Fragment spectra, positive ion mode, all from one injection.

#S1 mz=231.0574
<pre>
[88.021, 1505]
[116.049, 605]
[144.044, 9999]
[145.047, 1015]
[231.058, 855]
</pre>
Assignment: Tentatively 3-(4,5-dihydro-1,3-thiazole-2-carbonyl)-1H-indole, O=C(C1=NCCS1)c1c[nH]c2ccccc12 (C12H10N2OS, [M+H]+). Class: Indoles and derivatives. Confidence 0.56. Elutes at 7.6 min.
Peak assignments: 88.021 C3H6NS+ | 116.049 C8H6N+ | 144.044 C9H6NO+ | 231.058 precursor
Chance of each structure for C12H10N2OS [M+H]+: 3-(4,5-dihydro-1,3-thiazole-2-carbonyl)-1H-indole, O=C(C1=NCCS1)c1c[nH]c2ccccc12, p=0.56 | none of these, p=0.44

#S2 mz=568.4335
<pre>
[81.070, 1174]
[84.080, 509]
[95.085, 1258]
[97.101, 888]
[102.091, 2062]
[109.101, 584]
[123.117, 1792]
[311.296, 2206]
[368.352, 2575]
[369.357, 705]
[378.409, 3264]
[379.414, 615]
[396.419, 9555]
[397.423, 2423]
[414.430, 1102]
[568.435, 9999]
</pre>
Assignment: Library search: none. Formula candidates: C36H58NO4+ (score 0.70, explains 88%). Assuming C36H58NO4+: assigned ions: 378.409 C26H52N+, 368.352 C23H46NO2+, 311.296 C20H39O2+, 123.117 C9H15+, 109.101 C8H13+, 102.091 C5H12NO+, 97.101 C7H13+, 95.085 C7H11+, 84.080 C5H10N+, 81.070 C6H9+. Elutes at 15.6 min.

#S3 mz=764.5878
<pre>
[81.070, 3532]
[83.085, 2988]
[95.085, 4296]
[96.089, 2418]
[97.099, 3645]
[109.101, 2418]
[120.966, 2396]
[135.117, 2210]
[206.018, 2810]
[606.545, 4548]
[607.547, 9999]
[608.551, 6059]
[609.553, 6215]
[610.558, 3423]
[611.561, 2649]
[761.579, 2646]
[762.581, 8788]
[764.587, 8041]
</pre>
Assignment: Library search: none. No formula scored well. Low-mass fragments fit 135.117 C10H15+, 109.101 C8H13+, 95.085 C7H11+, 83.085 C6H11+, 81.070 C6H9+. Elutes at 17.3 min.

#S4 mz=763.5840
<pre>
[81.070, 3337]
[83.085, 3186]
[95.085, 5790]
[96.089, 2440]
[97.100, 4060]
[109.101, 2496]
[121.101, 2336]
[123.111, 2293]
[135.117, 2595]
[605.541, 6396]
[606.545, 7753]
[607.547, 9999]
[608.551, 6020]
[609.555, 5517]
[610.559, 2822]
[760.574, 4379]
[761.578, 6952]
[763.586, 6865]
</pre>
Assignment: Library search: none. No formula scored well. Low-mass fragments fit 135.117 C10H15+, 121.101 C9H13+, 109.101 C8H13+, 95.085 C7H11+, 83.085 C6H11+, 81.070 C6H9+. Elutes at 17.3 min.

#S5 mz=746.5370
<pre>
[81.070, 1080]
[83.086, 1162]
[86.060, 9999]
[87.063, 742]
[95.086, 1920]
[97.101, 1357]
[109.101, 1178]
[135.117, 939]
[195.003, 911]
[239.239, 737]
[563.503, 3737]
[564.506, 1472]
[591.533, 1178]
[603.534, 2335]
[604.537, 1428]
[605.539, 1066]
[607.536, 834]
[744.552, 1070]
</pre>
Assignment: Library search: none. No formula scored well. Low-mass fragments fit 135.117 C10H15+, 109.101 C8H13+, 97.101 C7H13+, 95.086 C7H11+, 86.060 C4H8NO+, 83.086 C6H11+, 81.070 C6H9+. Elutes at 17.3 min.

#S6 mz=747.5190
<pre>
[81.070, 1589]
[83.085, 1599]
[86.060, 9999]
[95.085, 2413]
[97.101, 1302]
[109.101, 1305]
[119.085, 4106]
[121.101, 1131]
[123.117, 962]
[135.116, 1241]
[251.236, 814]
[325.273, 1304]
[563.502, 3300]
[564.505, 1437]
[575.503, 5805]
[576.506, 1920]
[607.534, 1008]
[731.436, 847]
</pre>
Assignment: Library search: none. No formula scored well. Low-mass fragments fit 135.116 C10H15+, 123.117 C9H15+, 121.101 C9H13+, 119.085 C9H11+, 109.101 C8H13+, 97.101 C7H13+, 95.085 C7H11+, 86.060 C4H8NO+, 83.085 C6H11+, 81.070 C6H9+. Elutes at 19.3 min.

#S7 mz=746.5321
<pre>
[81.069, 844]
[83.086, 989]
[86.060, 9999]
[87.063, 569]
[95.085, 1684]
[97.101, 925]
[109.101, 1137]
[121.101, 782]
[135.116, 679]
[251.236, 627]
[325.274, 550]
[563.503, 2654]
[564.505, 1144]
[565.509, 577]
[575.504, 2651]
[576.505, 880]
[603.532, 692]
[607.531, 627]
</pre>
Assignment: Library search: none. Formula candidates: C40H77NO9P+ (score 0.47, explains 96%). Low-mass fragments fit 135.116 C10H15+, 121.101 C9H13+, 109.101 C8H13+, 97.101 C7H13+, 95.085 C7H11+, 86.060 C4H8NO+, 83.086 C6H11+, 81.069 C6H9+. Elutes at 19.4 min.

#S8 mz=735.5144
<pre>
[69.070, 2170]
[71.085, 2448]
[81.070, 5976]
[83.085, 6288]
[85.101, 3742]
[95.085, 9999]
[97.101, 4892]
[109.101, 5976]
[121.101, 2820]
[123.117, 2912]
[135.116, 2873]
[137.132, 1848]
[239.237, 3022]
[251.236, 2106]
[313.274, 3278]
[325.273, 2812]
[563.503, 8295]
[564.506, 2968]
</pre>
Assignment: Ion formula probably C39H76O10P+. Confidence 0.69. Elutes at 19.4 min.
Peak assignments: 69.070 C5H9+ | 71.085 C5H11+ | 81.070 C6H9+ | 83.085 C6H11+ | 85.101 C6H13+ | 95.085 C7H11+ | 97.101 C7H13+ | 109.101 C8H13+ | 121.101 C9H13+ | 123.117 C9H15+ | 135.116 C10H15+ | 137.132 C10H17+ | 239.237 C16H31O+ | 251.236 C17H31O+ | 313.274 C19H37O3+ | 325.273 C20H37O3+ | 563.503 C36H67O4+

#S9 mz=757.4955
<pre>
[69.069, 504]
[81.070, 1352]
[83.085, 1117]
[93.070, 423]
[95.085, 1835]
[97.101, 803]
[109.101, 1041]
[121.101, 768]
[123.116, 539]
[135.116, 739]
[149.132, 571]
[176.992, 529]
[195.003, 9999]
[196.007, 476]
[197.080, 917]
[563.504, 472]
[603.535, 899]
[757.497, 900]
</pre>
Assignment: Ion C39H75NaO10P+, likely [M+Na]+ of C39H75O10P; structure open. Confidence 0.89. Elutes at 19.6 min.
Peak assignments: 69.069 C5H9+ | 81.070 C6H9+ | 83.085 C6H11+ | 93.070 C7H9+ | 95.085 C7H11+ | 97.101 C7H13+ | 109.101 C8H13+ | 121.101 C9H13+ | 123.116 C9H15+ | 135.116 C10H15+ | 149.132 C11H17+ | 176.992 C3H7NaO5P+ | 195.003 C3H9NaO6P+ | 197.080 C10H13O4+ | 563.504 C36H67O4+ | 757.497 precursor

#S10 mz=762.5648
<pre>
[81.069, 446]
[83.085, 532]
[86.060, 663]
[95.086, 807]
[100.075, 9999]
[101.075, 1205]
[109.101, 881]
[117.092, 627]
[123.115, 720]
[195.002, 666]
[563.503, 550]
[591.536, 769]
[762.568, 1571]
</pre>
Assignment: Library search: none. No formula scored well. Low-mass fragments fit 117.092 C6H13O2+, 109.101 C8H13+, 86.060 C4H8NO+, 83.085 C6H11+. Elutes at 20.0 min.

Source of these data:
Species: Burkholderia cenocepacia
Instrument: impact II
Medium: M9 minimal medium
Extract: ethyl acetate
Method: positive mode, impact II
Strain: J2315
Data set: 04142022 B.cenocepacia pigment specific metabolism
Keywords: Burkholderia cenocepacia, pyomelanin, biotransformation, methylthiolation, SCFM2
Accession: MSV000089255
